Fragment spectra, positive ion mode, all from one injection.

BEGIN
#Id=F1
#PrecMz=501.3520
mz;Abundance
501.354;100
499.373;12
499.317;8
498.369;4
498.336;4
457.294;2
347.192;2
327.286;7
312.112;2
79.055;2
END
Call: By mass alone: 79.055 C6H7+. No formula scored well. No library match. RT 525 s.

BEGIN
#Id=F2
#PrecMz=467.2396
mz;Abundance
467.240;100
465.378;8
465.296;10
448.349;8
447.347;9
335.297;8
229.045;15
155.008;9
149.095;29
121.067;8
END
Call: Tentative composition C26H36NaO6+. RT 518 s.

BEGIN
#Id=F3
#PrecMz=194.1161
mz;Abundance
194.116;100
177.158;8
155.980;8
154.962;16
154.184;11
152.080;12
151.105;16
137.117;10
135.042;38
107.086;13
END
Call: Neutral losses: C3H9N to 135.042. Composition C11H16NO2+; not identified further. A better scan would help confirm this. RT 518 s.

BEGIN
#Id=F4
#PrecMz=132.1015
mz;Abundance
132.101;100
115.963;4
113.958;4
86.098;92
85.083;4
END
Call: Tentative composition C6H14NO2+. A better scan would help confirm this. RT 535 s.

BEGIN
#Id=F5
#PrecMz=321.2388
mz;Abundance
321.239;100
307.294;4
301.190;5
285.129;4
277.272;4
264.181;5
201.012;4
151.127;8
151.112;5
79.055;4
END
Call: Tentative composition C20H33O3+. A better scan would help confirm this. RT 543 s.

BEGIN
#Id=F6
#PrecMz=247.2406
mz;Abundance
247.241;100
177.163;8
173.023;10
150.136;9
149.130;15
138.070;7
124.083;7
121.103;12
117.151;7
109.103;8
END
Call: Tentative composition C18H31+. RT 515 s.

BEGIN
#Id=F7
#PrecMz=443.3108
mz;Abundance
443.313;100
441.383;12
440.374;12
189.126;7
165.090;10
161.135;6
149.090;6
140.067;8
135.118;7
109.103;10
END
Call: Composition C26H44NaO4+; not identified further. Another ion of the same compound would help confirm this. RT 525 s.

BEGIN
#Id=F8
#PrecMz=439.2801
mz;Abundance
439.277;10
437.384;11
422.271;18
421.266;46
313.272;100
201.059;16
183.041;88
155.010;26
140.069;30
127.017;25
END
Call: Tentative composition C21H44O7P+. Likely class: Glycerophospholipids. Estimated probability 0.60. RT 540 s.
Chance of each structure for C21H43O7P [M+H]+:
  CCCCCCCCCCCCCCCC(=O)OCC(O)COP(=O)(O)OCC 38%
  CCCCCCCCCCCCCCCC(=O)OCC(O)COP(=O)(OC)OC 12%
  something else 50%

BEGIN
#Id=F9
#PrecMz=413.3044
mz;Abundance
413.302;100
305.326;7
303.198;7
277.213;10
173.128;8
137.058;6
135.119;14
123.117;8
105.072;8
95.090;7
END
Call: Tentative composition C27H41O3+. RT 544 s.

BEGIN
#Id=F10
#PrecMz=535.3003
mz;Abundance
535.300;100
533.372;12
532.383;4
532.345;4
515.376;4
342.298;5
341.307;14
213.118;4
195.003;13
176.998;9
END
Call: Tentative composition C24H49NaO9P+. A better scan would help confirm this. RT 544 s.

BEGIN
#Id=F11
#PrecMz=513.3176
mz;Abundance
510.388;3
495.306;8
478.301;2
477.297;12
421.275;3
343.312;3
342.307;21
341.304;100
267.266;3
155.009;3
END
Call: Neutral losses: 2 H2O to 477.297. Probably LPG 18:0, C24H49O9P, as [M+H]+. Estimated probability 0.76. RT 540 s.

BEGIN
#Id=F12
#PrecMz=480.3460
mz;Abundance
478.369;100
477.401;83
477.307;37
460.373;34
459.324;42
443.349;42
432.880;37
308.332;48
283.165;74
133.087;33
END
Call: Tentative composition C24H51NO6P+. A better scan would help confirm this. RT 551 s.

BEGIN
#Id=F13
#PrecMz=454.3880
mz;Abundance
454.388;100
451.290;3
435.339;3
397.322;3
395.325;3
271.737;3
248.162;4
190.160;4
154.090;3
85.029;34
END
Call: Tentative composition C27H52NO4+. Estimated probability 0.60. RT 549 s.

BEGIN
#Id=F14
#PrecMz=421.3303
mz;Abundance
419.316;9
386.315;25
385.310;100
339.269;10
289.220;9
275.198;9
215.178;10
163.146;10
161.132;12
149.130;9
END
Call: Neutral losses: 2 H2O to 385.310. Tentatively CCOC(=O)CCC(C)C1CCC2C3CCC4CC(O)CCC4(C)C3CC(O)C12C or a related isomer (C26H44O4, [M+H]+). Likely class: Steroids and steroid derivatives. Estimated probability 0.63. RT 523 s.
Chance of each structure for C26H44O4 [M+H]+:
  CCOC(=O)CCC(C)C1CCC2C3CCC4CC(O)CCC4(C)C3CC(O)C12C 19%
  CCOC(=O)CCC(C)C1CCC2C3CC(O)C4CC(O)CCC4(C)C3CCC12C 6%
  CCOC(=O)CCC(C)C1CCC2C3C(O)CC4CC(O)CCC4(C)C3CCC12C 5%
  something else 70%

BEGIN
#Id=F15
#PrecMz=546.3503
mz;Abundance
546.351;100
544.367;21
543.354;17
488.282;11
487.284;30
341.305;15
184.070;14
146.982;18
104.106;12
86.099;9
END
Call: Composition C26H54NNaO7P+; not identified further. RT 517 s.

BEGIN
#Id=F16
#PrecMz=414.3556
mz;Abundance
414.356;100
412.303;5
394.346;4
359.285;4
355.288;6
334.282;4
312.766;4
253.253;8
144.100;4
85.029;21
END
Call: Tentative composition C24H48NO4+. RT 513 s.

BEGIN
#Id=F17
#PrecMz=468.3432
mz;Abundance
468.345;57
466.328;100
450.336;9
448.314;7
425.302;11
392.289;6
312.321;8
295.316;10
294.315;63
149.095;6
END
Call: Composition C23H51NO6P+; not identified further. RT 521 s.

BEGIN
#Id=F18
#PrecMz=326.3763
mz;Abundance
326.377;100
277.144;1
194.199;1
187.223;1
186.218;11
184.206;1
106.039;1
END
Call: Tentative composition C22H48N+. A better scan would help confirm this. RT 532 s.

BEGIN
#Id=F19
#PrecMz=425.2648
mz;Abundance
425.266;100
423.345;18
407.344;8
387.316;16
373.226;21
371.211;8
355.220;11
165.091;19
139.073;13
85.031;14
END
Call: Tentative composition C25H38NaO4+. Another ion of the same compound would help confirm this. RT 535 s.

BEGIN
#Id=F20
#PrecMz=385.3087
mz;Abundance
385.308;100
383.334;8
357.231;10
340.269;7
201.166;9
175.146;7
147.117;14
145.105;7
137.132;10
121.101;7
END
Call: Tentative composition C26H41O2+. Possibly formed in the source. RT 524 s.

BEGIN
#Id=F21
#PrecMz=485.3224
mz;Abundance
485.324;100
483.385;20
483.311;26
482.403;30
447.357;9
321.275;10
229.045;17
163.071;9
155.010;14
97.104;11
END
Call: Tentative composition C30H45O5+. A better scan would help confirm this. RT 535 s.

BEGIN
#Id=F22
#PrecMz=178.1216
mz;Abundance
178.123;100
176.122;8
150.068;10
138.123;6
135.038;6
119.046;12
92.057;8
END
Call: Tentative composition C11H16NO+. RT 540 s.

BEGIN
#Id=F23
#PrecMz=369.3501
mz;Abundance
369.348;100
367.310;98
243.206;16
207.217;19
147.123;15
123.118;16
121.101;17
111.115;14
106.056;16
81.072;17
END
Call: Tentative composition C27H45+. A better scan would help confirm this. RT 537 s.

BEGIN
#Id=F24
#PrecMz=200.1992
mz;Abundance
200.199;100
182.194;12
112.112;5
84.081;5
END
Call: Ion C12H26NO+, likely [M+H]+ of C12H25NO; structure open. RT 521 s.

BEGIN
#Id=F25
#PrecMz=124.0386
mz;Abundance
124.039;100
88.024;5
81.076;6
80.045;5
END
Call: Tentative composition C6H6NO2+. RT 519 s.

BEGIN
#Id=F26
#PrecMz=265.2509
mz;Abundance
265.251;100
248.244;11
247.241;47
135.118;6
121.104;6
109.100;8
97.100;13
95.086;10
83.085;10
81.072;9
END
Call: Neutral losses: H2O to 247.241. Probably FA 18:1, C18H34O2, as [M+H-H2O]+. Estimated probability 0.75. RT 513 s.

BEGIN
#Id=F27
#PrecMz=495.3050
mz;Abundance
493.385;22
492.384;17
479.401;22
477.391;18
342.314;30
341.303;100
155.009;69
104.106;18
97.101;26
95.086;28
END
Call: Tentative composition C24H48O8P+. A better scan would help confirm this. Estimated probability 0.67. RT 543 s.

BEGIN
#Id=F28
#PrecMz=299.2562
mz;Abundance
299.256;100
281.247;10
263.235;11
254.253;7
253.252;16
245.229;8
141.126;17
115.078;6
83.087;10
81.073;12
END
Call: Neutral losses: H2O to 281.247, 2 H2O to 263.235, CH2O2 to 253.252. Tentative composition C18H35O3+. RT 528 s.

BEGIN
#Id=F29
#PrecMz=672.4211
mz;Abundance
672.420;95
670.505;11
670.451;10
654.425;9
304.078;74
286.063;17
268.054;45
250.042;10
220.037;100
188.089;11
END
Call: Tentative composition C35H63NO9P+. Estimated probability 0.66. RT 533 s.

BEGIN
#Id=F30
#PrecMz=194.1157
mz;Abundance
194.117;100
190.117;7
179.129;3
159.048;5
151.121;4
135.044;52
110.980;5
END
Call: Composition C11H16NO2+; not identified further. A better scan would help confirm this. Estimated probability 0.92. RT 543 s.

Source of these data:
Species: Mus musculus
Instrument: maXis
Preparation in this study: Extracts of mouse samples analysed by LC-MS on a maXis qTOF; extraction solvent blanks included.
Sample: genotype: IgHEL transgenic; model: STAM
Dataset: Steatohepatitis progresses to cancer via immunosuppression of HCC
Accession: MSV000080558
